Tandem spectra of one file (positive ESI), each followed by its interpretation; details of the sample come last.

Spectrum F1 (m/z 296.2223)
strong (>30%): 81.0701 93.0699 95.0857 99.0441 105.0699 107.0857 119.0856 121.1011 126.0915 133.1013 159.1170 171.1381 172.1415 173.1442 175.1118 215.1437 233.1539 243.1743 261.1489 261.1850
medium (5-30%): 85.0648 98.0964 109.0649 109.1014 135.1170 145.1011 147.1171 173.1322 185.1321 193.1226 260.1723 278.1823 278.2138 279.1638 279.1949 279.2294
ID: Ion formula C17H30NO3+; adduct and structure open. Retention 8.8 min.
Annotated peaks: m/z 279.1949 C17H27O3+ (loss of NH3) | m/z 261.1850 C17H25O2+ (loss of H2O + NH3) | m/z 243.1743 C17H23O+ (loss of 2 H2O + NH3) | m/z 233.1539 C15H21O2+ (loss of C2H9NO) | m/z 215.1437 C15H19O+ (loss of C2H11NO2) | m/z 193.1226 C12H17O2+ (loss of C5H13NO) | m/z 185.1321 C14H17+ (loss of C3H13NO3) | m/z 171.1381 C10H19O2+ (loss of C7H11NO) | m/z 159.1170 C12H15+ (loss of C5H15NO3) | m/z 147.1171 C11H15+ (loss of C6H15NO3) | m/z 145.1011 C11H13+ (loss of C6H17NO3) | m/z 135.1170 C10H15+ (loss of C7H15NO3) | m/z 119.0856 C9H11+ (loss of C8H19NO3) | m/z 109.1014 C8H13+ (loss of C9H17NO3) | m/z 109.0649 C7H9O+ (loss of C10H21NO2) | m/z 107.0857 C8H11+ (loss of C9H19NO3) | m/z 105.0699 C8H9+ (loss of C9H21NO3) | m/z 99.0441 C5H7O2+ (loss of C12H23NO) | m/z 95.0857 C7H11+ | m/z 93.0699 C7H9+ | m/z 85.0648 C5H9O+ | m/z 81.0701 C6H9+

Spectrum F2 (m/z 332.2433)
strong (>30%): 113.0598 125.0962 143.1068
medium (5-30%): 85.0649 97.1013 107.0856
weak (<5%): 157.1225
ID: C17H34NO5+; most likely C17H30O5 as [M+NH4]+. No structure assigned. Retention 8.8 min.
Annotated peaks: m/z 157.1225 C9H17O2+ (loss of C8H17NO3) | m/z 143.1068 C8H15O2+ (loss of C9H19NO3) | m/z 125.0962 C8H13O+ | m/z 113.0598 C6H9O2+ | m/z 107.0856 C8H11+ | m/z 97.1013 C7H13+ | m/z 85.0649 C5H9O+

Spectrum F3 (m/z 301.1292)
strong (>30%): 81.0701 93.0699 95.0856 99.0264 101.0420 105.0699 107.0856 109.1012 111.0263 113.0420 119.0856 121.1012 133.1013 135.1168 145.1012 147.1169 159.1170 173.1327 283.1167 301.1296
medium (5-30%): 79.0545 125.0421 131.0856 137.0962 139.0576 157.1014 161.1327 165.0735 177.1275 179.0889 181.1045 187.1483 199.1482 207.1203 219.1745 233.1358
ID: Formula candidates: C15H25O2S2+, score 0.56. If C15H25O2S2+: peaks explained: 233.1358 C15H21S+, 219.1745 C15H23O+, 207.1203 C13H19S+, 199.1482 C15H19+, 187.1483 C14H19+, 181.1045 C11H17S+, 179.0889 C11H15S+, 177.1275 C12H17O+, 173.1327 C13H17+, 165.0735 C10H13S+, 161.1327 C12H17+, 159.1170 C12H15+, 157.1014 C12H13+, 147.1169 C11H15+, 145.1012 C11H13+, 139.0576 C8H11S+, 137.0962 C9H13O+, 135.1168 C10H15+, 131.0856 C10H11+, 125.0421 C7H9S+, 119.0856 C9H11+, 113.0420 C6H9S+, 111.0263 C6H7S+, 109.1012 C8H13+, 107.0856 C8H11+, 105.0699 C8H9+, 101.0420 C5H9S+, 99.0264 C5H7S+, 95.0856 C7H11+, 93.0699 C7H9+, 81.0701 C6H9+, 79.0545 C6H7+. Retention 8.9 min.

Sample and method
Source given for the study: environmental samples
Mass spectrometer: Q Exactive
Study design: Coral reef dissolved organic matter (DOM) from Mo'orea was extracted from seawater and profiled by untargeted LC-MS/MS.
Setting: coral reef, Mo'orea
Method: Q Exactive LC-MS/MS, PPL extract
Material: seawater DOM (PPL extract)
Data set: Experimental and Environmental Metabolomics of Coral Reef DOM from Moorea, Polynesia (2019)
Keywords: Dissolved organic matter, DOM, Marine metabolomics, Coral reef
